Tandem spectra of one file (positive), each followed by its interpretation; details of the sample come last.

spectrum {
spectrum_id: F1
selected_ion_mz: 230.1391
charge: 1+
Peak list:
43.055 ... 3% C3H7+
83.058 ... 5%
84.959 ... 5%
98.068 ... 3%
107.060 ... 14% C6H7N2+
124.087 ... 34% C6H10N3+
148.089 ... 10%
189.113 ... 2% C10H13N4+
214.001 ... 7%
230.138 ... 100% C12H16N5+ precursor
}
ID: Ion formula C12H16N5+; adduct and structure open. Class: Diazines. A better scan would help confirm this. Confidence 0.92.

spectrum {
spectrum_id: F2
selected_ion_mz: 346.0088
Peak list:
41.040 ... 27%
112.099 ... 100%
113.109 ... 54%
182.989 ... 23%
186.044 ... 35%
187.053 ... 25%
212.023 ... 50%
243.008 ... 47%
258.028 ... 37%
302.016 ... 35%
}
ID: Formula: undetermined. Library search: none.

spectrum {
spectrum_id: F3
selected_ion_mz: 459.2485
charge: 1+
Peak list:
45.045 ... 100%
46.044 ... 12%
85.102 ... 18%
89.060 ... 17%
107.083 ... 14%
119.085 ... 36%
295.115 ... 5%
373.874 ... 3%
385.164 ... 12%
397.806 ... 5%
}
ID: Fragments with one fitting formula: 119.085 C9H11+, 89.060 C4H9O2+, 85.102 C6H13+. Commonly read as 89.060 (polyethylene glycol unit), though other structures fit. Formula: undetermined. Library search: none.

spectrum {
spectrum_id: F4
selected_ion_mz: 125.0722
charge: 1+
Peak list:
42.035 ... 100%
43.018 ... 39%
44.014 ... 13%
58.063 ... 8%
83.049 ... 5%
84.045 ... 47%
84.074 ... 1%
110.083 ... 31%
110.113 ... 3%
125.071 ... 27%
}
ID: Fragments with one fitting formula: 84.045 C4H6NO+, 43.018 C2H3O+, 42.035 C2H4N+. Commonly read as 84.045 (glutamate or glutamine fragment), though other structures fit. Formula: undetermined. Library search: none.

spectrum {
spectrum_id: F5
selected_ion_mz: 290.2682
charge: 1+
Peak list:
58.065 ... 42% C3H8N+
60.044 ... 36% C2H6NO+
122.081 ... 33% C4H12NO3+
141.092 ... 14% C8H13O2+
180.096 ... 20%
231.118 ... 15%
237.112 ... 37%
242.248 ... 63% C15H32NO+
246.238 ... 19%
290.267 ... 100% C16H36NO3+ precursor
}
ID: Ion formula probably C16H36NO3+. Confidence 0.79.
Candidates, with the chance of each: 0.30 16-hydroxypalmitic acid, O=C(O)CCCCCCCCCCCCCCCO as [M+NH4]+ | 0.06 hydroxyhexadecanoate, CCCCCCCCCCCCCCC(O)C(=O)O as [M+NH4]+ | 0.04 CCCCCCOC(CCN(C)O)OCCCCCC as [M+H]+ | 0.60 none of these

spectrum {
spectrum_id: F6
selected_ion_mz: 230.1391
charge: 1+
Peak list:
44.050 ... 12% C2H6N+
57.069 ... 16% C4H9+
62.060 ... 11%
82.065 ... 17% C5H8N+
95.085 ... 12% C7H11+
121.076 ... 11% C7H9N2+
124.086 ... 59% C6H10N3+
148.086 ... 23% C8H10N3+
189.114 ... 20% C10H13N4+
230.140 ... 100% C12H16N5+ precursor
}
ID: Ion formula probably C12H16N5+. Confidence 0.67.

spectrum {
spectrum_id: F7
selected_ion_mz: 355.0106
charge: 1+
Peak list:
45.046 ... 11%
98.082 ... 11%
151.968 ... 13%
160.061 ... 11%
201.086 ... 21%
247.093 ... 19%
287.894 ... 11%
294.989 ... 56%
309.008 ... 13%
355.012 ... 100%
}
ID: Mass differences fit C2H4O2 to 294.989. Formula: undetermined. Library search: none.

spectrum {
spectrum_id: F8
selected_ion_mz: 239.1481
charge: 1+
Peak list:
45.034 ... 100% C2H5O+
46.038 ... 2%
57.070 ... 16% C4H9+
67.053 ... 16%
73.066 ... 6%
89.059 ... 42% C4H9O2+
133.085 ... 14% C6H13O3+
133.100 ... 10%
144.904 ... 4%
149.033 ... 11%
}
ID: [M+H]+ of C10H22O6; best candidate, uncertain: pentaethylene glycol, OCCOCCOCCOCCOCCO. Confidence 0.64.
Candidates for C10H22O6 [M+H]+, with the chance of each: 0.64 pentaethylene glycol, OCCOCCOCCOCCOCCO | 0.36 none of these

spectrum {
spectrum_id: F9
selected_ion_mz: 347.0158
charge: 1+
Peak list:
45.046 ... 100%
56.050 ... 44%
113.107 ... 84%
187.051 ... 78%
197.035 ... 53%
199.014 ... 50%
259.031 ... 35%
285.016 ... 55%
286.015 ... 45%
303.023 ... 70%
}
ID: Fragments with one fitting formula: 113.107 C6H13N2+, 56.050 C3H6N+. Formula: undetermined. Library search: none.

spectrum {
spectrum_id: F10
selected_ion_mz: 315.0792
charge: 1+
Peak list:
45.045 ... 10%
60.045 ... 12% C2H6NO+
153.999 ... 3%
163.084 ... 13% C7H12N2NaO+
182.041 ... 19% C6H9NNaO4+
183.879 ... 7%
257.060 ... 8%
297.214 ... 3%
298.196 ... 5%
315.080 ... 100% C10H16N2NaO8+ precursor
}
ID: [M+Na]+ of C10H16N2O8; best candidate, uncertain: EDTA, O=C(O)CN(CCN(CC(=O)O)CC(=O)O)CC(=O)O. Class: Carboxylic acids and derivatives. Confidence 0.69.
Candidates for C10H16N2O8 [M+Na]+, with the chance of each: 0.69 EDTA, O=C(O)CN(CCN(CC(=O)O)CC(=O)O)CC(=O)O | 0.31 none of these

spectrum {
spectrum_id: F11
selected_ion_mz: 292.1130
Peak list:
74.060 ... 10% C3H8NO+
86.058 ... 5%
88.040 ... 12% C3H6NO2+
102.055 ... 4% C4H8NO2+
114.055 ... 23% C5H8NO2+
130.049 ... 9% C5H8NO3+
132.065 ... 100% C5H10NO3+
159.076 ... 12% C6H11N2O3+
160.060 ... 99% C6H10NO4+
189.083 ... 4%
}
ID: [M+H]+ of C10H17N3O7; best candidate, uncertain: NC(=O)CN(CCN(CC(=O)O)CC(=O)O)CC(=O)O. Confidence 0.69.
Candidates for C10H17N3O7 [M+H]+, with the chance of each: 0.69 NC(=O)CN(CCN(CC(=O)O)CC(=O)O)CC(=O)O | 0.31 none of these

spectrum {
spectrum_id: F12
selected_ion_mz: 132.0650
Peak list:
42.033 ... 9% C2H4N+
43.054 ... 6% C3H7+
45.034 ... 65% C2H5O+
56.049 ... 46% C3H6N+
58.067 ... 7%
60.045 ... 5% C2H6NO+
62.929 ... 100%
71.050 ... 10% C4H7O+
74.061 ... 21% C3H8NO+
86.060 ... 11% C4H8NO+
}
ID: Ion C5H10NO3+, likely [M+H]+ of C5H9NO3; structure open. Confidence 0.92.
Candidates for C5H9NO3 [M+H]+, with the chance of each: 0.08 3-(2-hydroxyethyl)-1,3-oxazolidin-5-one, O=C1CN(CCO)CO1 | 0.05 3-(2-hydroxyethyl)-1,3-oxazolidin-4-one, O=C1COCN1CCO | 0.87 none of these

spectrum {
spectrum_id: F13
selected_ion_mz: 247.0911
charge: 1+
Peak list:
60.044 ... 35% C2H6NO+
74.059 ... 16% C3H8NO+
86.061 ... 62% C4H8NO+
88.037 ... 23%
107.060 ... 18% C6H7N2+
114.055 ... 48% C5H8NO2+
124.088 ... 21%
132.066 ... 100% C5H10NO3+
160.060 ... 64% C6H10NO4+
189.091 ... 26%
}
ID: Ion C9H15N2O6+, likely [M+H]+ of C9H14N2O6; structure open. Confidence 0.72.
Candidates, with the chance of each: 0.17 O=C(O)CN(CO)CCN(CC(=O)O)CC(=O)O as [M+H-H2O]+ | 0.11 O=C(O)CN(CCN1COC(=O)C1)CC(=O)O as [M+H]+ (in silico) | 0.04 C=[N+](CCN(CC(=O)O)CC(=O)O)CC(=O)O as [M]+ | 0.68 none of these

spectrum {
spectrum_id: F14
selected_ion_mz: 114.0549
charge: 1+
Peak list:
43.056 ... 19%
56.050 ... 100% C3H6N+
56.080 ... 2%
58.030 ... 25% C2H4NO+
59.013 ... 66% C2H3O2+
86.059 ... 6% C4H8NO+
114.054 ... 13% C5H8NO2+ precursor
}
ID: Ion C5H8NO2+, likely [M+H]+ of C5H7NO2; structure open. Confidence 0.84.
Candidates for C5H7NO2 [M+H]+, with the chance of each: 0.34 N-Methylsuccinimide, CN1C(=O)CCC1=O | 0.03 2-ethylidene-1,3-oxazolidin-4-one, CC=C1NC(=O)CO1 | 0.63 none of these

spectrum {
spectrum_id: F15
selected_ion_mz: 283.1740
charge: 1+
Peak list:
45.034 ... 100% C2H5O+
69.069 ... 5% C5H9+
73.038 ... 7%
84.045 ... 4%
89.059 ... 37% C4H9O2+
107.048 ... 10% C7H7O+
137.092 ... 3%
177.088 ... 6%
177.122 ... 6%
237.073 ... 6%
}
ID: [M+H]+ of C12H26O7; best candidate, uncertain: Hexaethylene glycol, OCCOCCOCCOCCOCCOCCO. The call may need more than this one scan. Confidence 0.56.
Candidates for C12H26O7 [M+H]+, with the chance of each: 0.56 Hexaethylene glycol, OCCOCCOCCOCCOCCOCCO | 0.44 none of these

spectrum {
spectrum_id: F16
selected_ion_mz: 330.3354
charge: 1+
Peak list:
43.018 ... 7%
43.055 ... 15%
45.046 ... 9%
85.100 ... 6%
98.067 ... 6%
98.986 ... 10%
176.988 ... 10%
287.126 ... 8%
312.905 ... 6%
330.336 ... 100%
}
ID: Fragments with one fitting formula: 85.100 C6H13+, 43.055 C3H7+, 43.018 C2H3O+. Formula: undetermined. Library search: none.

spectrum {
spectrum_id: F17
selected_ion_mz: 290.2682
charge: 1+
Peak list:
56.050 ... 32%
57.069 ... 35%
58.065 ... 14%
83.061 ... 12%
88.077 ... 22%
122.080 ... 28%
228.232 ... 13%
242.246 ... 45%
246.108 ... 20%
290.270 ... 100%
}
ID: Ion C16H36NO3+, likely [M+H]+ of C16H35NO3; structure open.

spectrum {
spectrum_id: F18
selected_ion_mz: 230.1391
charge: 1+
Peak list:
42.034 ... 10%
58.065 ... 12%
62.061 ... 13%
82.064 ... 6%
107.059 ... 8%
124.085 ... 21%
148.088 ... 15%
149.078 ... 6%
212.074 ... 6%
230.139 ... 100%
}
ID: Ion formula probably C12H16N5+. The call may need more than this one scan.

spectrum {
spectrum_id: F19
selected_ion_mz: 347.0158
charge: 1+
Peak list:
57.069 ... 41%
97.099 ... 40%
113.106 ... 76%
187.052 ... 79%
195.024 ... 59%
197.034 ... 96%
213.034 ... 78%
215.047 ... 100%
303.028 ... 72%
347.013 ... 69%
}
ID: Tentatively O=C(O)c1cnn(-c2nc3cc(OC(F)(F)F)c(Cl)cc3[nH]2)c1 or a related isomer (C12H6ClF3N4O3, [M+H]+).

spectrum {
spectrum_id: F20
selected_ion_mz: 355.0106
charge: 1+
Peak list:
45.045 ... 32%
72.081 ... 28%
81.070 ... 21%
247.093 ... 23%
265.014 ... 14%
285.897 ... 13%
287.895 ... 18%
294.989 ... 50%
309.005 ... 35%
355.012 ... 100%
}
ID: Mass differences fit CH2O2 to 309.005, C2H4O2 to 294.989. Fragments with one fitting formula: 81.070 C6H9+, 72.081 C4H10N+. Formula: undetermined. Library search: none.

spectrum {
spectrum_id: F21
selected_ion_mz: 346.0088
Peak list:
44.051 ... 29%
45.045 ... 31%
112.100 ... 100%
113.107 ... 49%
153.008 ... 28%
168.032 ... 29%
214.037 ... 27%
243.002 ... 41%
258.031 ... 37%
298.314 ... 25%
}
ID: Fragments with one fitting formula: 113.107 C6H13N2+. Formula: undetermined. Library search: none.

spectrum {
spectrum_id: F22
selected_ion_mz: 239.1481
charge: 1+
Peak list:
43.018 ... 15% C2H3O+
45.034 ... 100% C2H5O+
89.060 ... 52% C4H9O2+
89.095 ... 1%
97.099 ... 1%
99.082 ... 2%
121.074 ... 5%
123.080 ... 5% C8H11O+
133.085 ... 8% C6H13O3+
179.089 ... 1%
}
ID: [M+H]+ of C10H22O6; best candidate, uncertain: pentaethylene glycol, OCCOCCOCCOCCOCCO. Class: Organooxygen compounds. Confidence 0.65.
Candidates for C10H22O6 [M+H]+, with the chance of each: 0.65 pentaethylene glycol, OCCOCCOCCOCCOCCO | 0.35 none of these

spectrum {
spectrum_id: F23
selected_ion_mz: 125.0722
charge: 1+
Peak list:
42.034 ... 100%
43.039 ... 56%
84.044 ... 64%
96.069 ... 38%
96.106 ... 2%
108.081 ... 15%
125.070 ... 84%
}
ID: Fragments with one fitting formula: 84.044 C4H6NO+, 42.034 C2H4N+. Commonly read as 84.044 (glutamate or glutamine fragment), though other structures fit. Formula: undetermined. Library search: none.

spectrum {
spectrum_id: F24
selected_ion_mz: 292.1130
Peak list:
60.044 ... 4% C2H6NO+
74.060 ... 7% C3H8NO+
86.060 ... 8% C4H8NO+
88.039 ... 15% C3H6NO2+
102.056 ... 6%
114.056 ... 17% C5H8NO2+
130.050 ... 26% C5H8NO3+
132.066 ... 94% C5H10NO3+
159.076 ... 19% C6H11N2O3+
160.060 ... 100% C6H10NO4+
}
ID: [M+H]+ of C10H17N3O7; best candidate, uncertain: NC(=O)CN(CCN(CC(=O)O)CC(=O)O)CC(=O)O. Confidence 0.69.
Candidates for C10H17N3O7 [M+H]+, with the chance of each: 0.69 NC(=O)CN(CCN(CC(=O)O)CC(=O)O)CC(=O)O | 0.31 none of these

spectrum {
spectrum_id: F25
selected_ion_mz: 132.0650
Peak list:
42.034 ... 20% C2H4N+
45.034 ... 56% C2H5O+
56.049 ... 30% C3H6N+
60.045 ... 10% C2H6NO+
62.929 ... 100%
74.060 ... 22% C3H8NO+
86.060 ... 3%
90.053 ... 3%
103.955 ... 11%
117.058 ... 13%
}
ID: Ion C5H10NO3+, likely [M+H]+ of C5H9NO3; structure open. Confidence 0.93.
Candidates for C5H9NO3 [M+H]+, with the chance of each: 0.17 3-(2-hydroxyethyl)-1,3-oxazolidin-5-one, O=C1CN(CCO)CO1 | 0.05 3-(2-hydroxyethyl)-1,3-oxazolidin-4-one, O=C1COCN1CCO | 0.78 none of these

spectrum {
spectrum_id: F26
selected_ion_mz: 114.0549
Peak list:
41.039 ... 15% C3H5+
44.050 ... 4% C2H6N+
56.050 ... 100% C3H6N+
58.030 ... 13% C2H4NO+
59.012 ... 9% C2H3O2+
72.936 ... 4%
86.060 ... 25% C4H8NO+
87.098 ... 2%
}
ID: Ion C5H8NO2+, likely [M+H]+ of C5H7NO2; structure open. Confidence 0.87.
Candidates for C5H7NO2 [M+H]+, with the chance of each: 0.34 N-Methylsuccinimide, CN1C(=O)CCC1=O | 0.03 2-ethylidene-1,3-oxazolidin-4-one, CC=C1NC(=O)CO1 | 0.63 none of these

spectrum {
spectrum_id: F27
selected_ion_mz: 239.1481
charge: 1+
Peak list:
45.034 ... 100% C2H5O+
83.086 ... 11% C6H11+
89.059 ... 39% C4H9O2+
133.083 ... 3%
191.041 ... 3%
211.166 ... 2%
}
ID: [M+H]+ of C10H22O6; best candidate, uncertain: pentaethylene glycol, OCCOCCOCCOCCOCCO. Confidence 0.66.
Candidates for C10H22O6 [M+H]+, with the chance of each: 0.66 pentaethylene glycol, OCCOCCOCCOCCOCCO | 0.34 none of these

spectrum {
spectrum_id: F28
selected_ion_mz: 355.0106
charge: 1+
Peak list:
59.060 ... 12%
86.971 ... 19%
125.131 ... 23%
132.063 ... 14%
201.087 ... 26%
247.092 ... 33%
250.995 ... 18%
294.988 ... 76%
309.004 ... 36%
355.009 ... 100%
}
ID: Mass differences fit CH2O2 to 309.004, C2H4O2 to 294.988. Fragments with one fitting formula: 125.131 C9H17+, 59.060 C2H7N2+. Formula: undetermined. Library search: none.

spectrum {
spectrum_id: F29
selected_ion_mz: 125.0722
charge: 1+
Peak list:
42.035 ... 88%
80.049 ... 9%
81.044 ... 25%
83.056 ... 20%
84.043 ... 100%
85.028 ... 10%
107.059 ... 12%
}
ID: Fragments with one fitting formula: 81.044 C4H5N2+, 80.049 C5H6N+. Formula: undetermined. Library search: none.

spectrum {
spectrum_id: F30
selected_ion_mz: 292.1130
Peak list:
45.034 ... 7% C2H5O+
86.059 ... 18% C4H8NO+
88.040 ... 27% C3H6NO2+
102.053 ... 6%
114.057 ... 10%
130.050 ... 21% C5H8NO3+
132.065 ... 68% C5H10NO3+
159.077 ... 31% C6H11N2O3+
160.060 ... 100% C6H10NO4+
187.089 ... 6%
}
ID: [M+H]+ of C10H17N3O7; best candidate, uncertain: NC(=O)CN(CCN(CC(=O)O)CC(=O)O)CC(=O)O. Confidence 0.67.
Candidates for C10H17N3O7 [M+H]+, with the chance of each: 0.67 NC(=O)CN(CCN(CC(=O)O)CC(=O)O)CC(=O)O | 0.33 none of these

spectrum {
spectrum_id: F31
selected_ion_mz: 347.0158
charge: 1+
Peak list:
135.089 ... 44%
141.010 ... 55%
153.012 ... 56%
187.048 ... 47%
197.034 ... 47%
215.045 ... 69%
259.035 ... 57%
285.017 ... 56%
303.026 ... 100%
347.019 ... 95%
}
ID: Mass differences fit CO2 to 303.026. Formula: undetermined. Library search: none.

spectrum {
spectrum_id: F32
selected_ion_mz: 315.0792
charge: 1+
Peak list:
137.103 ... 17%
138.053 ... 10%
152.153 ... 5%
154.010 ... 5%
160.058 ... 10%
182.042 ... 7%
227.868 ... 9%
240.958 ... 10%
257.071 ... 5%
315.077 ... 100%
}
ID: Ion formula probably C10H16N2NaO8+. A better scan would help confirm this.

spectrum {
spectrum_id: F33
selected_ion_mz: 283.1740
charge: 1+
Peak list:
45.034 ... 100% C2H5O+
89.060 ... 33% C4H9O2+
95.050 ... 16% C6H7O+
109.100 ... 8%
119.086 ... 6% C9H11+
123.068 ... 11%
143.109 ... 6%
164.918 ... 12%
177.088 ... 19%
239.146 ... 8%
}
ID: [M+H]+ of C12H26O7; best candidate, uncertain: Hexaethylene glycol, OCCOCCOCCOCCOCCOCCO. The call may need more than this one scan. Confidence 0.60.
Candidates for C12H26O7 [M+H]+, with the chance of each: 0.60 Hexaethylene glycol, OCCOCCOCCOCCOCCOCCO | 0.40 none of these

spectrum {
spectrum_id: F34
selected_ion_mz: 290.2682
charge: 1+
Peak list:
58.065 ... 13% C3H8N+
85.099 ... 21%
88.075 ... 13% C4H10NO+
99.093 ... 12%
124.076 ... 10%
186.127 ... 12%
242.247 ... 100% C15H32NO+
243.250 ... 14%
273.219 ... 13%
290.267 ... 60% C16H36NO3+ precursor
}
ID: Ion C16H36NO3+, likely [M+H]+ of C16H35NO3; structure open. Confidence 0.87.

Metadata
Source: Homo sapiens
Instrument: 6545 Q-TOF LC/MS
Title: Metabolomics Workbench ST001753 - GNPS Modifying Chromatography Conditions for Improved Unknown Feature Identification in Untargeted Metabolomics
